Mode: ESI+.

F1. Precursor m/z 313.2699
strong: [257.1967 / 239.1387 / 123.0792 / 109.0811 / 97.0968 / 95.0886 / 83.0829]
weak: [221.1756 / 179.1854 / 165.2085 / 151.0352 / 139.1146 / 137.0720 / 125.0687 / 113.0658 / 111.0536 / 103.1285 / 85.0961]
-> Ion formula C19H37O3+; adduct and structure open. A better scan would help confirm this. Some main peaks are unassigned, so the spectrum may be mixed. tR 60.2 min.

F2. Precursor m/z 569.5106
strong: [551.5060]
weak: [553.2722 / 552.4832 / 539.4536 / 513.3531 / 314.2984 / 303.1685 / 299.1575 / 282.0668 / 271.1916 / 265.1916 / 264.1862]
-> Ion formula probably C35H69O5+. A better scan would help confirm this. tR 60.2 min.

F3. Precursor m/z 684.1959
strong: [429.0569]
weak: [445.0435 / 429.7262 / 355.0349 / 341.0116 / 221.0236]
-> Reads as siloxane background ion. A better scan would help confirm this. Confidence 0.93. tR 60.3 min.

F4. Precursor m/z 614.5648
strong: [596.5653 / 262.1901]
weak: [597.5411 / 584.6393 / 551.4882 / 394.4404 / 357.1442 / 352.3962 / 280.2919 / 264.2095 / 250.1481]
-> Ion formula probably C37H76NO5+. A better scan would help confirm this. tR 60.3 min.

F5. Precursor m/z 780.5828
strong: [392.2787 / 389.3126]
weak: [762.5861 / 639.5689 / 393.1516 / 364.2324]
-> Ion formula C45H83NO7P+; adduct and structure open. Class: Glycerophospholipids. A better scan would help confirm this. Confidence 0.97. tR 60.3 min.
Peak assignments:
  m/z 392.2787 C23H38NO4+

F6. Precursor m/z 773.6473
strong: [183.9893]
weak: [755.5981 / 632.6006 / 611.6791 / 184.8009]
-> Ion formula probably C44H90N2O6P+. A better scan would help confirm this. tR 60.3 min.

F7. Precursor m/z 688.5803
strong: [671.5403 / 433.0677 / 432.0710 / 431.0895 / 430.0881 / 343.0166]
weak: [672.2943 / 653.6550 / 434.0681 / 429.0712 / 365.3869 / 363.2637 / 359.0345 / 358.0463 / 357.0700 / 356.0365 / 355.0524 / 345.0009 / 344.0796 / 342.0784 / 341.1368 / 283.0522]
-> Ion formula probably C43H78NO5+. Some main peaks are unassigned, so the spectrum may be mixed. tR 60.3 min.

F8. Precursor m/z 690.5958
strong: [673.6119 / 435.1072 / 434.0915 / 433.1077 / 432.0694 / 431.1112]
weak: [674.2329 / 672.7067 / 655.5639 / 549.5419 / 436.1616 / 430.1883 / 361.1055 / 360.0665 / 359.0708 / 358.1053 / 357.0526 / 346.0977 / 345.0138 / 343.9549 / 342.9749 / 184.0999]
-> Ion formula probably C43H80NO5+. Some main peaks are unassigned, so the spectrum may be mixed. tR 60.3 min.

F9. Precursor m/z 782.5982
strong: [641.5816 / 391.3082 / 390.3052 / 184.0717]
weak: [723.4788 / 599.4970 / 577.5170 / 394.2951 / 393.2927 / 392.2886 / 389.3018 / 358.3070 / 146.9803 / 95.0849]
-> Ion formula C45H85NO7P+; adduct and structure open. Class: Glycerophospholipids. A better scan would help confirm this. Confidence 0.90. tR 60.3 min.
Peak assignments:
  m/z 184.0717 C5H15NO4P+
  m/z 389.3018 C25H41O3+
  m/z 392.2886 C20H43NO4P+
  m/z 641.5816 C43H77O3+ loss of C2H8NO4P

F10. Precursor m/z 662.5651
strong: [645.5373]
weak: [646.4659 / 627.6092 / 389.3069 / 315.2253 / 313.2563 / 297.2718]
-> Reads as inorganic or metal-containing ion. Confidence 0.80. tR 60.4 min.

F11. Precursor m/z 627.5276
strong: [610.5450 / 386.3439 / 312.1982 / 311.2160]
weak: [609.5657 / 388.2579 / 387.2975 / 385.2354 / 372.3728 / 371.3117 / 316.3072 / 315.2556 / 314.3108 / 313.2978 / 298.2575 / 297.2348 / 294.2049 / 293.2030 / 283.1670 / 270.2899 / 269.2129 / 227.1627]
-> Ion formula C41H71O4+; adduct and structure open. A better scan would help confirm this. Some main peaks are unassigned, so the spectrum may be mixed. tR 60.4 min.

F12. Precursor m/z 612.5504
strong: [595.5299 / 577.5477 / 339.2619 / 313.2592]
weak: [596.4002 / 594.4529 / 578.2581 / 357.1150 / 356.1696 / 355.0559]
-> Ion formula probably C37H74NO5+. A better scan would help confirm this. tR 60.4 min.

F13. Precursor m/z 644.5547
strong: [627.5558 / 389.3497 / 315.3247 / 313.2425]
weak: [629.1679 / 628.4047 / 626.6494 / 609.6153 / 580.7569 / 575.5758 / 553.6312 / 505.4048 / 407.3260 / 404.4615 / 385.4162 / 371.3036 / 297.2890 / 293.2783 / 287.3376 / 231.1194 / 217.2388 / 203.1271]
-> Ion formula probably C41H74NO4+. Confidence 0.56. tR 60.4 min.
Peak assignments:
  m/z 203.1271 C10H19O4+
  m/z 315.3247 C20H43O2+
  m/z 627.5558 C41H73NO3+•

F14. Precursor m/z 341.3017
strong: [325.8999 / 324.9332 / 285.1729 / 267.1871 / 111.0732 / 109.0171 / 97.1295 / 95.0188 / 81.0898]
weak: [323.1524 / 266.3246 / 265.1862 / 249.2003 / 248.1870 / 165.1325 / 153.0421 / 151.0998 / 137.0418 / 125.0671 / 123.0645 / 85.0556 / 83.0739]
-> Ion formula C21H41O3+; adduct and structure open. A better scan would help confirm this. Some main peaks are unassigned, so the spectrum may be mixed. tR 60.5 min.

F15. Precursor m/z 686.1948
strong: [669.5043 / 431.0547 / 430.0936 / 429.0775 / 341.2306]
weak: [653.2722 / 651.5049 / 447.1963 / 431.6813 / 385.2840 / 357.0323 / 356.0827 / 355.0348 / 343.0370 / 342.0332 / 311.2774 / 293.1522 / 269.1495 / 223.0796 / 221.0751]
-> Reads as siloxane background ion. A better scan would help confirm this. Confidence 0.93. tR 60.5 min.

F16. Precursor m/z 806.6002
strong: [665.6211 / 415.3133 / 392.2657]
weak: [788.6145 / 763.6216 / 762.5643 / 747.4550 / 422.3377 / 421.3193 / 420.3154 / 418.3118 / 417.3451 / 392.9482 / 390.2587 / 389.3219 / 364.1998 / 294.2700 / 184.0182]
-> Ion formula probably C47H85NO7P+. A better scan would help confirm this. Confidence 0.71. tR 60.6 min.
Peak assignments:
  m/z 417.3451 C24H50O3P+
  m/z 665.6211 C46H81O2+ loss of CH4NO5P

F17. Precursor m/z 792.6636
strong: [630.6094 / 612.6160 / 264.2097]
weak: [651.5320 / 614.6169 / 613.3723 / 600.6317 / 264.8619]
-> Likely the lipid HexCer 42:2;O2 (C48H91NO8, [M+H-H2O]+). A better scan would help confirm this. Confidence 0.76. tR 60.6 min.
Peak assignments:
  m/z 612.6160 C43H80O+•
  m/z 614.6169 C42H80NO+ loss of C6H10O6

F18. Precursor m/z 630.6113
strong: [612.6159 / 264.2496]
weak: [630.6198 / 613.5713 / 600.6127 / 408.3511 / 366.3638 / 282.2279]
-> Ion formula C42H80NO2+; adduct and structure open. A better scan would help confirm this. Some main peaks are unassigned, so the spectrum may be mixed. tR 60.7 min.

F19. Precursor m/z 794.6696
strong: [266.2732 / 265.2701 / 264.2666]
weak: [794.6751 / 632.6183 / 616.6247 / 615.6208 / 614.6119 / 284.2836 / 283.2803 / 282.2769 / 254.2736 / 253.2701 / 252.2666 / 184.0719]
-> Tentatively the lipid HexCer 42:2;O2 (C48H91NO8, [M+H-H2O]+). The selected precursor is its M+2 isotope peak. Confidence 0.60. tR 60.7 min.

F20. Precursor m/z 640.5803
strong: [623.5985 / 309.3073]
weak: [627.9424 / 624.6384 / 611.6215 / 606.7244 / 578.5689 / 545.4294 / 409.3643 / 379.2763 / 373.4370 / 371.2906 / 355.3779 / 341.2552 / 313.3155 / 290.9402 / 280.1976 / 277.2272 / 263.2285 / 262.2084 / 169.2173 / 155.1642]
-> Ion formula probably C39H78NO5+. A better scan would help confirm this. Some main peaks are unassigned, so the spectrum may be mixed. tR 60.7 min.

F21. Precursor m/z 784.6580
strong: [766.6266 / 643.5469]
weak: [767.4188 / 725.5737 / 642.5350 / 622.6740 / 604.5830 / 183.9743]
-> Ion formula probably C46H90NO8+. A better scan would help confirm this. Confidence 0.71. tR 60.7 min.
Peak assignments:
  m/z 643.5469 C38H75O7+ loss of C8H15NO
  m/z 766.6266 C46H86O8+•

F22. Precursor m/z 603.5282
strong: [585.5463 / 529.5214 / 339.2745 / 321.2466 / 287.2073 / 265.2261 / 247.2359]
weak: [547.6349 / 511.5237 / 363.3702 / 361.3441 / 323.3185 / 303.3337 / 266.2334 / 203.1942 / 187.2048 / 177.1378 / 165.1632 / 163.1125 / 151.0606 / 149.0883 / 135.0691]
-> Ion formula C39H71O4+; adduct and structure open. A better scan would help confirm this. Some main peaks are unassigned, so the spectrum may be mixed. tR 60.9 min.

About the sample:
Sample origin: Mus musculus
Method: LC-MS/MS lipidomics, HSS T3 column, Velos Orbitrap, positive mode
Material: lung
Strain: C57BL/6J
Title: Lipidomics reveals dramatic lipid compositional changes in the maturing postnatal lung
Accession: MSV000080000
